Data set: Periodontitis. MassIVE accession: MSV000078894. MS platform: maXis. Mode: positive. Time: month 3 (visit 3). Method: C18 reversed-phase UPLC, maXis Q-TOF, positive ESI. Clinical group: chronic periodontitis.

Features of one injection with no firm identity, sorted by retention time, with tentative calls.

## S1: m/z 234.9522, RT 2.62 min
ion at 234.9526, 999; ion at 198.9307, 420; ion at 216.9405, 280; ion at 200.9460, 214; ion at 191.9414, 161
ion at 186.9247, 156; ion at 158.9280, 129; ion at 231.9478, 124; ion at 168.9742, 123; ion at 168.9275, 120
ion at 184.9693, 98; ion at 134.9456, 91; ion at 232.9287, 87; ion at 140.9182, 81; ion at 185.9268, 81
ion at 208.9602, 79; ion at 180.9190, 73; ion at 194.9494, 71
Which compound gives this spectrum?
Losses from the precursor: H2O to 216.9405, 2 H2O to 198.9307, 3 H2O to 180.9190. Tentative formulas, best first: C6H5BrFN2O2+ (score 0.08, explains 47%). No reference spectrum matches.

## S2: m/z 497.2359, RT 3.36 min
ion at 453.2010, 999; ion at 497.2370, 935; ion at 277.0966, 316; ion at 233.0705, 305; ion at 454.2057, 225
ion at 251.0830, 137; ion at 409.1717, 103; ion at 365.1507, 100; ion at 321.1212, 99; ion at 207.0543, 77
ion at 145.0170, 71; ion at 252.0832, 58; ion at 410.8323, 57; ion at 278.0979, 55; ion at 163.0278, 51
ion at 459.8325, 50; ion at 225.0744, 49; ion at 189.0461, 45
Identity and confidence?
Best ion formula, uncertain: C20H42KO11+. This ion alone may not settle the call. Some main peaks are unassigned, so the spectrum may be mixed.

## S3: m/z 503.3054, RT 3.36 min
ion at 437.2358, 999 = C20H37O10+; ion at 459.2211, 251; ion at 503.3061, 240 = precursor; ion at 457.1871, 166; ion at 438.2416, 157
ion at 454.2039, 134; ion at 177.1115, 130 = C8H17O4+ (*CCOCCOCCOCCO); ion at 133.0888, 106; ion at 221.1379, 93 = C10H21O5+ (*CCOCCOCCOCCOCCO); ion at 231.1061, 77
ion at 500.2502, 73; ion at 453.1935, 61; ion at 322.1371, 59; ion at 459.2718, 56; ion at 435.1514, 54
ion at 271.1283, 53; ion at 175.0930, 53; ion at 263.1442, 53 = C19H19O+
Annotation?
[M+H]+ of C22H46O12, probably undecaethylene glycol, OCCOCCOCCOCCOCCOCCOCCOCCOCCOCCOCCO. A better scan would help confirm this. Confidence 0.75.
Candidates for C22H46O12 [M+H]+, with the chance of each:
  undecaethylene glycol, OCCOCCOCCOCCOCCOCCOCCOCCOCCOCCOCCO: 0.75
  not listed: 0.25

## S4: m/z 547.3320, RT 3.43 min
ion at 481.2646, 999 = C22H41O11+; ion at 482.2674, 270; ion at 498.2311, 168; ion at 177.1135, 131 = C8H17O4+; ion at 547.3331, 128 = precursor
ion at 499.2260, 104; ion at 133.0880, 103 = C6H13O3+; ion at 503.2377, 102; ion at 483.2704, 93; ion at 501.2169, 55
ion at 234.0741, 49; ion at 497.2194, 46; ion at 221.1403, 42 = C10H21O5+; ion at 278.1024, 41; ion at 207.0538, 39
ion at 252.0877, 39; ion at 316.8535, 37; ion at 239.0885, 35
Best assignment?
Tentatively dodecaethylene glycol, OCCOCCOCCOCCOCCOCCOCCOCCOCCOCCOCCOCCO (C24H50O13, [M+H]+). A better scan would help confirm this. Confidence 0.56.
Candidates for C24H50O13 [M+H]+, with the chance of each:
  dodecaethylene glycol, OCCOCCOCCOCCOCCOCCOCCOCCOCCOCCOCCOCCO: 0.56
  OCCOCCOCCOCCOCCOCCCCOCCOCCOCCOCCOCCOO: 0.10
  not listed: 0.34

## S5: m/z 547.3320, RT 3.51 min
ion at 547.3322, 999 = precursor; ion at 133.0866, 978 = C6H13O3+; ion at 177.1136, 633 = C8H17O4+; ion at 221.1410, 255 = C10H21O5+; ion at 265.1667, 219 = C12H25O6+
ion at 309.1928, 164 = C14H29O7+; ion at 459.2892, 135; ion at 175.0933, 119; ion at 503.3046, 118 = C22H47O12+; ion at 178.1144, 103
ion at 481.2632, 101 = C22H41O11+; ion at 544.2681, 93; ion at 293.1450, 89; ion at 353.2162, 81 = C16H33O8+; ion at 237.1288, 77 = C17H17O+
ion at 134.0874, 73; ion at 544.2175, 68; ion at 272.1609, 64
Annotation?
Tentatively dodecaethylene glycol, OCCOCCOCCOCCOCCOCCOCCOCCOCCOCCOCCOCCO (C24H50O13, [M+H]+). Likely class: Organooxygen compounds. Confidence 0.60.
Candidates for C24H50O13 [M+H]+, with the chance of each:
  dodecaethylene glycol, OCCOCCOCCOCCOCCOCCOCCOCCOCCOCCOCCOCCO: 0.60
  OCCOCCOCCOCCOCCOCCCCOCCOCCOCCOCCOCCOO: 0.14
  not listed: 0.26

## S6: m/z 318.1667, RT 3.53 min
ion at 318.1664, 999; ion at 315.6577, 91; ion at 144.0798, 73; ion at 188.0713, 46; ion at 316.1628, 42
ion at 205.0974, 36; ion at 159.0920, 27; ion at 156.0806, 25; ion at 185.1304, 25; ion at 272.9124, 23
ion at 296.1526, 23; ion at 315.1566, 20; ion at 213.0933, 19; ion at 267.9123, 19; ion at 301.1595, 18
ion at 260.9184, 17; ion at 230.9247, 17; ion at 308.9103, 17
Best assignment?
No formula scored well. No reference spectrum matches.

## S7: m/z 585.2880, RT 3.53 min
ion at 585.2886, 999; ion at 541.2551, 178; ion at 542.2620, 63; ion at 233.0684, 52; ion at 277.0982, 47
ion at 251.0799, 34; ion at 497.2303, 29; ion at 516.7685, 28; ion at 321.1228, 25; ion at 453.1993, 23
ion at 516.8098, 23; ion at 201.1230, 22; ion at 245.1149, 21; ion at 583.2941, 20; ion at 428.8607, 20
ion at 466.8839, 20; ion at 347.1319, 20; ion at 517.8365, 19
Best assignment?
Best ion formula, uncertain: C24H50KO13+. This ion alone may not settle the call.

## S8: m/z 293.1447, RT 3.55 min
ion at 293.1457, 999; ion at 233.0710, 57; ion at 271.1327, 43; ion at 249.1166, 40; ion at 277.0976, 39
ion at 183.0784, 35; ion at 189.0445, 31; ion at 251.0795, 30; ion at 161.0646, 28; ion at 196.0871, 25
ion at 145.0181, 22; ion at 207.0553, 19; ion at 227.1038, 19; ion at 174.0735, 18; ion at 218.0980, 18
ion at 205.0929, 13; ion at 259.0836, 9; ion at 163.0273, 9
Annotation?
Probably not a sample metabolite as such: calcium adduct ion, CaC15H25O3+. Confidence 0.55.
